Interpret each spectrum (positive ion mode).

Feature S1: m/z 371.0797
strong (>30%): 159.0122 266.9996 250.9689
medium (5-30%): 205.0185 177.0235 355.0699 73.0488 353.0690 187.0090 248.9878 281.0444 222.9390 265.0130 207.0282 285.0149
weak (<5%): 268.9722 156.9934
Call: Likely iron adduct ion: FeC18H21NO4+. (p = 0.54). Retention 9.1 min.

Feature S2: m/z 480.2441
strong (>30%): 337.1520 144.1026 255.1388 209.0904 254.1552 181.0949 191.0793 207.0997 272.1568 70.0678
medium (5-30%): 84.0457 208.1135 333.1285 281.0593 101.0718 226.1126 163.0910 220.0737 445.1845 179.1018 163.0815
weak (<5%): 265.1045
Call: Low-mass fragments fit 101.0718 C4H9N2O+, 84.0457 C4H6NO+. Possible markers: 84.0457 (glutamate or glutamine fragment). No confident formula. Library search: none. Retention 9.1 min.

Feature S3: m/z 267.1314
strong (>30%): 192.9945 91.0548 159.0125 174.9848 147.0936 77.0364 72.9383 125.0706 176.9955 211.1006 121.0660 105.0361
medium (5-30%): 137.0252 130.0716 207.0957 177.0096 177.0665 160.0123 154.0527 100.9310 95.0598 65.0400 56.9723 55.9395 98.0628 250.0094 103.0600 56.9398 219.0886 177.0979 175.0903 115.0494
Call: Low-mass fragments fit 115.0494 C4H7N2O2+. No confident formula. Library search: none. Retention 9.2 min.

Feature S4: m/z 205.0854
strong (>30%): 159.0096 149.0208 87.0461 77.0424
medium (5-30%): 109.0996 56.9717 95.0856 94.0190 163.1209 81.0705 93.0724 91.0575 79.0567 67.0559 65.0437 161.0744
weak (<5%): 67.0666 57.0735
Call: Ion formula C12H13O3+; adduct and structure open. This scan alone may not settle the call. Some main peaks are unassigned, so the spectrum may be mixed. Retention 9.2 min.

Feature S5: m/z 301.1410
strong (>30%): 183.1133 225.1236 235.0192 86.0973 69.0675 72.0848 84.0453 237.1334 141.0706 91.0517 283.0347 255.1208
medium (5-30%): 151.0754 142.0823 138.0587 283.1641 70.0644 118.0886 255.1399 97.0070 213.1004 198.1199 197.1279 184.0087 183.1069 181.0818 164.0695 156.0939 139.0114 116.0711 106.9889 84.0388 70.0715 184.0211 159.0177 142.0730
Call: Low-mass fragments fit 116.0711 C5H10NO2+, 86.0973 C5H12N+, 84.0453 C4H6NO+, 70.0644 C4H8N+. Possible markers: 86.0973 (leucine or isoleucine immonium), 84.0453 (glutamate or glutamine fragment), 70.0644 (proline immonium). No confident formula. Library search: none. Retention 9.2 min.

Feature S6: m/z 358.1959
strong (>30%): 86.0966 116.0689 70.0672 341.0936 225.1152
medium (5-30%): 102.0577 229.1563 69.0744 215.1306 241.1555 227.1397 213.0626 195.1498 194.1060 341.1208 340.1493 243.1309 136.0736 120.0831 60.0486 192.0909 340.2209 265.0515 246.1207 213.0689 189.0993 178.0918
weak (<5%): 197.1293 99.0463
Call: Ion C16H28N3O6+, likely [M+H]+ of C16H27N3O6; structure open. Retention 9.2 min.

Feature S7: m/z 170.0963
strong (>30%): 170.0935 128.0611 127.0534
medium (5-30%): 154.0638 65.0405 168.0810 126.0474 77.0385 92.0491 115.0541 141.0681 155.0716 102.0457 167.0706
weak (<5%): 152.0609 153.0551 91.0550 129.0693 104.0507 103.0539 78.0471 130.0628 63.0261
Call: Mass differences fit C6H6 to 92.0491. Low-mass fragments fit 115.0541 C9H7+, 104.0507 C7H6N+, 92.0491 C6H6N+, 91.0550 C7H7+, 77.0385 C6H5+. No confident formula. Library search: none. Retention 9.2 min.

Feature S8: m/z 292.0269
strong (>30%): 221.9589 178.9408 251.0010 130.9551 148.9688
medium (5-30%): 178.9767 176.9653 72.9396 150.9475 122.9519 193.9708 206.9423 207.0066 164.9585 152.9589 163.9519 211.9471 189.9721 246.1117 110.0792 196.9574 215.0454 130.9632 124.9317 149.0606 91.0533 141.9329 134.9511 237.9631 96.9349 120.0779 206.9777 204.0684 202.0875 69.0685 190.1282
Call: Likely inorganic or metal-containing ion. This scan alone may not settle the call. (p = 0.78). Retention 9.2 min.

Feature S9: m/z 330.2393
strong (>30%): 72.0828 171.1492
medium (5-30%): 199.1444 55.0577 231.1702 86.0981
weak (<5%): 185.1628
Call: Tentative composition C16H32N3O4+. This ion alone may not settle the call. Some main peaks are unassigned, so the spectrum may be mixed. Retention 9.2 min.

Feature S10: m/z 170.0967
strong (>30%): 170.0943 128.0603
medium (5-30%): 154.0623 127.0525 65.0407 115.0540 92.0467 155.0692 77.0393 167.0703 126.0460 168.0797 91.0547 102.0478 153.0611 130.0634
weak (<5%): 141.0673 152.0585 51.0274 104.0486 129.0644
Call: Low-mass fragments fit 115.0540 C9H7+, 91.0547 C7H7+, 77.0393 C6H5+. No confident formula. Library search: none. Retention 9.2 min.

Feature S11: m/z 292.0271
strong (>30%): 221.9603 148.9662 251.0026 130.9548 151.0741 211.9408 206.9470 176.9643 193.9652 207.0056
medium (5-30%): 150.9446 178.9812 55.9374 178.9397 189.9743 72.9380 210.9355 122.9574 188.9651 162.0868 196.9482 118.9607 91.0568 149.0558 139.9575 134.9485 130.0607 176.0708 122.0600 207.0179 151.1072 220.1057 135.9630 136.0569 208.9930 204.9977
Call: Likely inorganic or metal-containing ion. This scan alone may not settle the call. (p = 0.78). Retention 9.2 min.

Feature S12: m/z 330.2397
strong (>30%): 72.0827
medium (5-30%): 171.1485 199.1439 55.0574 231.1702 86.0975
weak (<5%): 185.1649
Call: Ion formula C16H32N3O4+; adduct and structure open. Some main peaks are unassigned, so the spectrum may be mixed. Retention 9.2 min.

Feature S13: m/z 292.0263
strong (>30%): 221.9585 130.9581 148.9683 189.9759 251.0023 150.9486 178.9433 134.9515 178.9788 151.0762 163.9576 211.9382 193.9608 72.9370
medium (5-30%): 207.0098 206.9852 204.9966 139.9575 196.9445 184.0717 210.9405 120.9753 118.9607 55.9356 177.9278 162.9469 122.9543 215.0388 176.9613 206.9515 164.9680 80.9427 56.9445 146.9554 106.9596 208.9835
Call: Likely inorganic or metal-containing ion. This scan alone may not settle the call. (p = 0.78). Retention 9.2 min.

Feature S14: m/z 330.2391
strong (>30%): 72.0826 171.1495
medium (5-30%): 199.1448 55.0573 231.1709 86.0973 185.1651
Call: Ion formula C16H32N3O4+; adduct and structure open. Some main peaks are unassigned, so the spectrum may be mixed. Retention 9.2 min.

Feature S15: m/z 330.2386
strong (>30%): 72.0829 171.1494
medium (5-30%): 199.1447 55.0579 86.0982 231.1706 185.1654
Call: Ion formula C16H32N3O4+; adduct and structure open. Some main peaks are unassigned, so the spectrum may be mixed. Retention 9.2 min.

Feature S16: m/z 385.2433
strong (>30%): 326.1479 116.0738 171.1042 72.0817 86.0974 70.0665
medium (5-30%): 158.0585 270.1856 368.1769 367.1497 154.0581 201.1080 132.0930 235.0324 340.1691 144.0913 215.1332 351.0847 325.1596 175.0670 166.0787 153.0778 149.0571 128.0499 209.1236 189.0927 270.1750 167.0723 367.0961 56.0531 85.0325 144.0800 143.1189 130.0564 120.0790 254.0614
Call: Tentative composition C18H33N4O5+. This scan alone may not settle the call. Retention 9.2 min.

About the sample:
Source given for the study: vinegar
Acquired on: Agilent 5977B,  TripleTOF5600
Material: commercial vinegar
Data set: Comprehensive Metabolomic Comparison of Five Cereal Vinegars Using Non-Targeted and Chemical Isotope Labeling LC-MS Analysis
